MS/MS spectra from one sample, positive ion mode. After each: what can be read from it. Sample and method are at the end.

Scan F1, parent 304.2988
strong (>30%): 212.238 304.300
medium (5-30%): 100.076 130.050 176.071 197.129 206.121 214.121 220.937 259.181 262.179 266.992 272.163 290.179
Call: [M]+ of C21H38N; a weak lead is Benzododecinium, CCCCCCCCCCCC[N+](C)(C)Cc1ccccc1 or something close to it. tR 10.3 min. Collision energy 15.

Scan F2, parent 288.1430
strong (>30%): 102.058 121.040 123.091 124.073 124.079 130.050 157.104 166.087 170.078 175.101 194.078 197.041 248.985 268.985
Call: Best ion formula, uncertain: C10H14N11+. This ion alone may not settle the call. Some main peaks are unassigned, so the spectrum may be mixed. The spectrum may be mixed. tR 10.3 min. Collision energy 15.

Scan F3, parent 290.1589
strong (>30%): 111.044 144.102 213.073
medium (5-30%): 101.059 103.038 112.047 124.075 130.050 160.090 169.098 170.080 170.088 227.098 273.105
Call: Assigned ions: 170.080 C8H12NO3+, 144.102 C7H14NO2+, 124.075 C7H10NO+, 111.044 C6H7O2+. Best ion formula, uncertain: C13H24NO6+. Estimated probability 0.70. tR 10.4 min. Collision energy 15.

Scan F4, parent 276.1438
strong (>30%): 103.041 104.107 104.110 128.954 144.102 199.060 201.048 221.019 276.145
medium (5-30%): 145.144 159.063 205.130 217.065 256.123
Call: Precursor loses C5H8O4 to 144.102. Small ions: 145.144 C6H17N4+, 104.107 C5H14NO+. Possible markers: 104.107 (choline). tR 10.6 min. Collision energy 15.

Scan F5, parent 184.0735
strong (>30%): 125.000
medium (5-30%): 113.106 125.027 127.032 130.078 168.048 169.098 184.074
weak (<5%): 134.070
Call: The ion is C5H15NO4P+. This scan alone may not settle the call. Estimated probability 0.96. tR 10.7 min. Collision energy 15.

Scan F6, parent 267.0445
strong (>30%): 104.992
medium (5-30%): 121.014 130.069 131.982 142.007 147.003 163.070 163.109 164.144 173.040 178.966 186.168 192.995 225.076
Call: Precursor loses C6H10O5 to 104.992. tR 10.7 min. Collision energy 15.

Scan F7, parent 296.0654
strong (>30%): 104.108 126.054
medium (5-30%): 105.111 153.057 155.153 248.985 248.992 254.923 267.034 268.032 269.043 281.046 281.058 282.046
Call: [M+K]+ of C8H20NO6P; best candidate, uncertain: Glycero-3-phosphocholine, C[N+](C)(C)CCOP(=O)([O-])OCC(O)CO. This ion alone may not settle the call. Estimated probability 0.52. tR 10.7 min. Collision energy 15.

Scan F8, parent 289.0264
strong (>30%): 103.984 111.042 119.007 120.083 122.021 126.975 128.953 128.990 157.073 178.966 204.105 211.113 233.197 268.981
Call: Precursor loses C6H10O5 to 126.975. tR 10.8 min. Collision energy 15.

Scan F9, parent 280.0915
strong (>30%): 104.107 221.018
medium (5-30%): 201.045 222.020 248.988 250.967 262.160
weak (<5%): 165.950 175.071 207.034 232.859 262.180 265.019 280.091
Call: [M+Na]+ of C8H20NO6P; best candidate, uncertain: Glycero-3-phosphocholine, C[N+](C)(C)CCOP(=O)([O-])OCC(O)CO. This scan alone may not settle the call. Estimated probability 0.57. tR 10.9 min. Collision energy 15.
Ranked candidates for C8H20NO6P [M+Na]+: Glycero-3-phosphocholine, C[N+](C)(C)CCOP(=O)([O-])OCC(O)CO, p=0.57; beta-glycerylphosphocholine, C[N+](C)(C)CCOP(=O)([O-])OC(CO)CO, p=0.16; other, p=0.27

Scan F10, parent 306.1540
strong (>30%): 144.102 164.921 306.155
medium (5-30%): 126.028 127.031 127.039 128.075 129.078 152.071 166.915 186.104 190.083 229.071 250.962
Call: The ion is C13H24NO7+. This scan alone may not settle the call. Some main peaks are unassigned, so the spectrum may be mixed. tR 10.9 min. Collision energy 15.

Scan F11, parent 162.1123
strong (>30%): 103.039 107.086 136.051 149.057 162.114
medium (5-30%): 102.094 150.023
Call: The ion is C7H16NO3+. Some main peaks are unassigned, so the spectrum may be mixed. tR 10.9 min. Collision energy 15.

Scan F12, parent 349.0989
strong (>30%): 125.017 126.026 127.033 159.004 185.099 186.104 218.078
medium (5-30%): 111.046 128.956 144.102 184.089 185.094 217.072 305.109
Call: Ranked ion formulas (unconfirmed): C12H21N4O4S2+ 0.17. Precursor loses CO2 to 305.109. tR 10.9 min. Collision energy 15.

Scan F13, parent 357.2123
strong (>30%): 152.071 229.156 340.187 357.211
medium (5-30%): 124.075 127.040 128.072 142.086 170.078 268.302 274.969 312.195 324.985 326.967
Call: Best ion formula, uncertain: C16H29N4O5+. This scan alone may not settle the call. Estimated probability 0.78. tR 10.9 min. Collision energy 15.

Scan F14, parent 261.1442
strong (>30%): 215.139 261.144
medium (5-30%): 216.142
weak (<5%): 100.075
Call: Peaks explained: 215.139 C10H19N2O3+, 100.075 C5H10NO+. Likely formula C11H20N2O5 ([M+H]+, ion C11H21N2O5+). Class: Carboxylic acids and derivatives. Estimated probability 0.75. tR 11.0 min. Collision energy 15.

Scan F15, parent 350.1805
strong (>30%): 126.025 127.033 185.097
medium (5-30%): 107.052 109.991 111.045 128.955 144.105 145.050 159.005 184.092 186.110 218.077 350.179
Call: Best ion formula, uncertain: C15H28NO8+. This scan alone may not settle the call. Some main peaks are unassigned, so the spectrum may be mixed. tR 11.0 min. Collision energy 15.

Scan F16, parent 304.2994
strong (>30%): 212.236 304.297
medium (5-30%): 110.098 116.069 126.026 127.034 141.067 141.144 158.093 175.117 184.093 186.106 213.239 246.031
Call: Ranked ion formulas (unconfirmed): C21H38N+ 0.13. tR 11.1 min. Collision energy 15.

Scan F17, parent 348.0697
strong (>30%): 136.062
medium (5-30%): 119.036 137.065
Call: [M+H]+ of C10H14N5O7P; probably adenosine 5'-monophosphate, Nc1ncnc2c1ncn2C1OC(COP(=O)(O)O)C(O)C1O or a near isomer. Estimated probability 0.84. tR 11.1 min. Collision energy 15.
Ranked candidates for C10H14N5O7P [M+H]+: adenosine 5'-monophosphate, Nc1ncnc2c1ncn2C1OC(COP(=O)(O)O)C(O)C1O, p=0.30; 3'-AMP, Nc1ncnc2c1ncn2C1OC(CO)C(OP(=O)(O)O)C1O, p=0.05; 2'-Adenylic acid, Nc1ncnc2c1ncn2C1OC(CO)C(O)C1OP(=O)(O)O, p=0.04; other, p=0.61

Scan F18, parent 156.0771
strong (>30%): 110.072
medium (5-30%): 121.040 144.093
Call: Main product ions: 121.040 C6H5N2O+, 110.072 C5H8N3+. Best ion formula, uncertain: C6H10N3O2+. Estimated probability 0.64. tR 11.1 min. Collision energy 15.
Ranked candidates for C6H9N3O2 [M+H]+: histidine, NC(Cc1c[nH]cn1)C(=O)O, p=0.37; other, p=0.63

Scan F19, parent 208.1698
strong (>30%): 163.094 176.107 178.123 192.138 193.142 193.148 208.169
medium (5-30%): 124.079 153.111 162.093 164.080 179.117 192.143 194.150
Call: Best ion formula, uncertain: C13H22NO+. Some main peaks are unassigned, so the spectrum may be mixed. tR 11.2 min. Collision energy 15.

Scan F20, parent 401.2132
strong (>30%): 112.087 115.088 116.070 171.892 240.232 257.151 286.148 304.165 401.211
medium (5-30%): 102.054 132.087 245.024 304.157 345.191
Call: Small ions: 116.070 C5H10NO2+, 102.054 C4H8NO2+. tR 11.3 min. Collision energy 15.

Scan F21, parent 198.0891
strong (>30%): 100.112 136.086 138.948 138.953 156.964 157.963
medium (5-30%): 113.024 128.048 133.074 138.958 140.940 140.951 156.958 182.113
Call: Likely inorganic or metal-containing ion. This scan alone may not settle the call. Estimated probability 0.78. tR 11.4 min. Collision energy 15.

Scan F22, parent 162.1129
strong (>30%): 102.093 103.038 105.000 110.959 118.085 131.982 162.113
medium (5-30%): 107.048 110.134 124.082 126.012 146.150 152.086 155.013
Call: The ion is C7H16NO3+. This scan alone may not settle the call. Some main peaks are unassigned, so the spectrum may be mixed. tR 11.4 min. Collision energy 15.

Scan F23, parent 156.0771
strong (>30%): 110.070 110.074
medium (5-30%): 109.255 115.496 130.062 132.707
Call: Main product ions: 130.062 C4H8N3O2+, 110.070 C5H8N3+. Best ion formula, uncertain: C6H10N3O2+. Estimated probability 0.62. tR 11.4 min. Collision energy 15.
Ranked candidates for C6H9N3O2 [M+H]+: histidine, NC(Cc1c[nH]cn1)C(=O)O, p=0.37; other, p=0.63

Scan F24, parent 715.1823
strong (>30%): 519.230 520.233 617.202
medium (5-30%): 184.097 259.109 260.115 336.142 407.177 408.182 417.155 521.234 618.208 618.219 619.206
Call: [M+H]+ of C22H44N4O14P2S2; best candidate, uncertain: Pantethine 4',4''-diphosphate, CC(C)(COP(=O)(O)O)C(O)C(=O)NCCC(=O)NCCSSCCNC(=O)CCNC(=O)C(O)C(C)(C)COP(=O)(O)O. This scan alone may not settle the call. Estimated probability 0.62. tR 11.5 min. Collision energy 15.
Ranked candidates for C22H44N4O14P2S2 [M+H]+: Pantethine 4',4''-diphosphate, CC(C)(COP(=O)(O)O)C(O)C(=O)NCCC(=O)NCCSSCCNC(=O)CCNC(=O)C(O)C(C)(C)COP(=O)(O)O, p=0.62; other, p=0.38

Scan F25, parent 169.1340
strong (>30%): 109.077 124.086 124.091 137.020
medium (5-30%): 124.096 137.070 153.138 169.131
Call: Best ion formula, uncertain: C9H17N2O+. This scan alone may not settle the call. Some main peaks are unassigned, so the spectrum may be mixed. tR 11.5 min. Collision energy 15.

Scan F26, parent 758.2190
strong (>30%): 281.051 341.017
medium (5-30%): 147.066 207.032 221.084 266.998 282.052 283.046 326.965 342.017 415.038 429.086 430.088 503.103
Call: Likely siloxane background ion. Estimated probability 0.95. tR 11.7 min. Collision energy 15.

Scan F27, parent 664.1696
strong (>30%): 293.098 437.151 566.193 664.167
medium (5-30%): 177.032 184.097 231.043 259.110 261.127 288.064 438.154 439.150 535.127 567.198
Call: Ranked ion formulas (unconfirmed): C37H31NO9P+ 0.33. Precursor loses H3PO4 to 566.193, C5H7NO3 to 535.127. tR 11.9 min. Collision energy 15.

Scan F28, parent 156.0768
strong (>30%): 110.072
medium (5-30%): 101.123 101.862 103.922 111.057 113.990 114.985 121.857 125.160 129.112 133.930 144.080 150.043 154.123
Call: The ion is C6H10N3O2+. This scan alone may not settle the call. Some main peaks are unassigned, so the spectrum may be mixed. tR 11.9 min. Collision energy 15.

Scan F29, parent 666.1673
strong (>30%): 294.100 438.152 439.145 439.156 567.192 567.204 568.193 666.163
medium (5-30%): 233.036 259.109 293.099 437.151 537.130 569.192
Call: Precursor loses H3PO4 to 568.193, C5H7NO3 to 537.130. tR 11.9 min. Collision energy 15.

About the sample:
Mass spectrometer: Waters SYNAPT G2-S
